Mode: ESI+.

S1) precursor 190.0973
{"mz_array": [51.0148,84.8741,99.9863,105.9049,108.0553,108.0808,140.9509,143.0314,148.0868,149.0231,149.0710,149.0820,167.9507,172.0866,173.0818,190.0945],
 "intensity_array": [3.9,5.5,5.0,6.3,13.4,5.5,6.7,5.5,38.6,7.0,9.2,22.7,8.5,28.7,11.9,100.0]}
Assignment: Precursor loses H2O to 172.0866, C2H2O to 148.0868. It comes off at 2.7 min.

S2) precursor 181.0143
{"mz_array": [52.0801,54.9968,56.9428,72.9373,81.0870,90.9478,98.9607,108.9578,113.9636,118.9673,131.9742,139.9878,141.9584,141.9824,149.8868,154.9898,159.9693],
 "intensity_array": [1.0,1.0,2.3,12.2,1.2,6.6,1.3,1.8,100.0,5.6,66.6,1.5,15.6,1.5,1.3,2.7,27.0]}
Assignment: Reads as inorganic or metal-containing ion. Estimated probability 0.80. It comes off at 3.3 min.

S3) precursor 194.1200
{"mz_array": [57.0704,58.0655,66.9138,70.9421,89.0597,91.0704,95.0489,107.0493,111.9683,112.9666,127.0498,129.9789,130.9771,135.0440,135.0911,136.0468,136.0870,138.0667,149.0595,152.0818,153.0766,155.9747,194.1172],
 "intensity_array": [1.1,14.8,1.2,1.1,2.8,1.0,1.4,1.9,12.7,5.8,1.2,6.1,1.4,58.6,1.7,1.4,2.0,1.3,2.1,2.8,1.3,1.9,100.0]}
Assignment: Ion C11H16NO2+, likely [M+H]+ of C11H15NO2; structure open. Estimated probability 0.84. It comes off at 2.5 min.
Possible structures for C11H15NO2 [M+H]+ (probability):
- Butyl 4-aminobenzoate, CCCCOC(=O)c1ccc(N)cc1 (34%)
- pentyl pyridine-4-carboxylate, CCCCCOC(=O)c1ccncc1 (4%)
- something else (62%)
Peaks:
- 58.0655 C3H8N+
- 135.0440 C8H7O2+ loss of C3H9N
- 194.1172 precursor

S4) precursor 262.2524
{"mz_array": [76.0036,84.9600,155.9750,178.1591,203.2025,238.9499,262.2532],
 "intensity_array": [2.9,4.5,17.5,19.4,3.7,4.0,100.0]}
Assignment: Tentative composition C18H32N+. It comes off at 2.3 min.

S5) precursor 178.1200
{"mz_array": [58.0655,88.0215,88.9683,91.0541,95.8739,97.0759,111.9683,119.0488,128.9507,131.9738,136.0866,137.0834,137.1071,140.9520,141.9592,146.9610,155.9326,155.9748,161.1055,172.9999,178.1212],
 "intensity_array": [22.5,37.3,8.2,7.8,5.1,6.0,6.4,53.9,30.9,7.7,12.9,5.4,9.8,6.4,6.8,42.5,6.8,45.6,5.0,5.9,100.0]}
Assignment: Ion C11H16NO+, likely [M+H]+ of C11H15NO; structure open. It comes off at 2.5 min.

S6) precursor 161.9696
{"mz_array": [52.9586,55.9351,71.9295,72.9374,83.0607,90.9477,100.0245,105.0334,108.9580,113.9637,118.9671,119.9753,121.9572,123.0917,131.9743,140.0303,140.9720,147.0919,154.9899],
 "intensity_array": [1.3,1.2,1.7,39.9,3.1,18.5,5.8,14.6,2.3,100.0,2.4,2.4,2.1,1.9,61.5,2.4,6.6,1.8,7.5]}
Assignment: Reads as inorganic or metal-containing ion. Estimated probability 0.80. It comes off at 2.4 min.

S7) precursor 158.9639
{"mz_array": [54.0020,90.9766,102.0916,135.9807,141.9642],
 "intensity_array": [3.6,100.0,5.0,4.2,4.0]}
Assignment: Reads as inorganic or metal-containing ion. Estimated probability 0.80. It comes off at 3.9 min.

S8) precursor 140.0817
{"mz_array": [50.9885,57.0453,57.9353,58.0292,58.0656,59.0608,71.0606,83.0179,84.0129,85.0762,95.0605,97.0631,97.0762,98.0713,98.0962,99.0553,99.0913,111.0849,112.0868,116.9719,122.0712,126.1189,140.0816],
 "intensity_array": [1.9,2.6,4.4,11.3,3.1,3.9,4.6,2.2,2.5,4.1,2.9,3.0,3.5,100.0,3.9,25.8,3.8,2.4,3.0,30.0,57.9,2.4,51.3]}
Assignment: Ion C6H10N3O+, likely [M+H]+ of C6H9N3O; structure open. Estimated probability 0.83. It comes off at 4.4 min.
Peaks:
- 58.0292 C2H4NO+ loss of C4H6N2
- 71.0606 C3H7N2+ loss of C3H3NO
- 85.0762 C4H9N2+ loss of C2HNO
- 98.0713 C4H8N3+ loss of C2H2O
- 99.0553 C4H7N2O+ loss of C2H3N
- 122.0712 C6H8N3+ loss of H2O
- 140.0816 precursor

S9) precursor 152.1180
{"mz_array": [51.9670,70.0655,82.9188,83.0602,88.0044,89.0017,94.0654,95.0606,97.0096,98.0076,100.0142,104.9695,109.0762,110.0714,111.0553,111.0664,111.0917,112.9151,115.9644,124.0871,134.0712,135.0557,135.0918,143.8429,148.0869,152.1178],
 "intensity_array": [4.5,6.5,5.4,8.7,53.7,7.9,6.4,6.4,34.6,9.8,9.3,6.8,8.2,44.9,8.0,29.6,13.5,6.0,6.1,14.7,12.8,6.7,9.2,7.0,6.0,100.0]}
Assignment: Tentative composition C8H14N3+. It comes off at 2.9 min.

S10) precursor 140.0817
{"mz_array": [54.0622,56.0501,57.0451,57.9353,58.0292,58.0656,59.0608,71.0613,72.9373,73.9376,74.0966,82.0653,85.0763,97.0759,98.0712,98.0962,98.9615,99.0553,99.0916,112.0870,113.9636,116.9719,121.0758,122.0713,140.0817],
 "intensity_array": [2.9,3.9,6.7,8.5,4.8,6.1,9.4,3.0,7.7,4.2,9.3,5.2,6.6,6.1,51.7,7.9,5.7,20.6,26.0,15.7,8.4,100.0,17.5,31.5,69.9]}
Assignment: Ion C6H10N3O+, likely [M+H]+ of C6H9N3O; structure open. It comes off at 2.9 min.

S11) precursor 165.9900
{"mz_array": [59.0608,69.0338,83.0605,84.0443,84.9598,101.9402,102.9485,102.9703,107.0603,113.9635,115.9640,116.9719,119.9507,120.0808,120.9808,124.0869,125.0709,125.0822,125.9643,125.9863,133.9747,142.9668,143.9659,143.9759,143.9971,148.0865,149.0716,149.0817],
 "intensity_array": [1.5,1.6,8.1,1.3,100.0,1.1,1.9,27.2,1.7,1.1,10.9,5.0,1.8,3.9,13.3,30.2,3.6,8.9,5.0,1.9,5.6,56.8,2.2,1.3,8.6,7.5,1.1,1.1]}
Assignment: No annotation. It comes off at 2.4 min.

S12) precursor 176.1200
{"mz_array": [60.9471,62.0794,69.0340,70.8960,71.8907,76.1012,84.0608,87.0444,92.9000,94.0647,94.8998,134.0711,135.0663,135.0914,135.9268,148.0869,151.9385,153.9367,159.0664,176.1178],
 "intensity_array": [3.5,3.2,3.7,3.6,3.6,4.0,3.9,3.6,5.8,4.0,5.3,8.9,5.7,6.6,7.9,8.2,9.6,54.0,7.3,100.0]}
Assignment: Unknown. It comes off at 2.6 min.

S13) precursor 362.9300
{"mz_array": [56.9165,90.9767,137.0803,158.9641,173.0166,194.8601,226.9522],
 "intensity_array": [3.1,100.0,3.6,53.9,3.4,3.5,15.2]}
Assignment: Probably not a sample metabolite as such: salt cluster ion, C2H9O10SNa6+. Estimated probability 0.97. It comes off at 3.3 min.

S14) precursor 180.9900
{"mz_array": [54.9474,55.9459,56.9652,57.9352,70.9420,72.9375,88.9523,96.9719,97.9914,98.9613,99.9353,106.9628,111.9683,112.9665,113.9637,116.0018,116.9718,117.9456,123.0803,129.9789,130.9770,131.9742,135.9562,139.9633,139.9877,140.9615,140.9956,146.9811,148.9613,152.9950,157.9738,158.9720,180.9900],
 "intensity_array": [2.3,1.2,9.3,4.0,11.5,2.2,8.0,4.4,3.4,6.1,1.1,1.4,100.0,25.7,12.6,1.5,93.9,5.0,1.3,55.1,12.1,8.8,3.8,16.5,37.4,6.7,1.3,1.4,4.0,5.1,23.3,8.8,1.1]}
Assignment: Reads as inorganic or metal-containing ion. Estimated probability 0.80. It comes off at 2.3 min.

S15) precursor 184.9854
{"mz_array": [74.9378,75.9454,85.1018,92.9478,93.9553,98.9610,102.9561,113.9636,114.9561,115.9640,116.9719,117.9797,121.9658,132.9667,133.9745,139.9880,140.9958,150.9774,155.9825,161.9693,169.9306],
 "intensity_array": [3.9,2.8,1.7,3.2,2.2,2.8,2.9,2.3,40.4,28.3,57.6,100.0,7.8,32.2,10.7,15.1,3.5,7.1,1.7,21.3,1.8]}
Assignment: Reads as inorganic or metal-containing ion. Estimated probability 0.80. It comes off at 3.3 min.

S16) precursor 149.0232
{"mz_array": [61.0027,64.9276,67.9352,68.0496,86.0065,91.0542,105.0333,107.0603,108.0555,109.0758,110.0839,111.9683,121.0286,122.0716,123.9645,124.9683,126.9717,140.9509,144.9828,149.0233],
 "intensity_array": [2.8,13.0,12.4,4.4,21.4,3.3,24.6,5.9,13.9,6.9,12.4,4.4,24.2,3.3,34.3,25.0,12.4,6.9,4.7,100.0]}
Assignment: Ion formula C8H5O3+; adduct and structure open. It comes off at 2.6 min.

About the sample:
Mass spectrometer: Q Exactive
Method: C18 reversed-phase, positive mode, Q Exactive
Run type: blank
Title: SEED - - part 1 Jan 2018
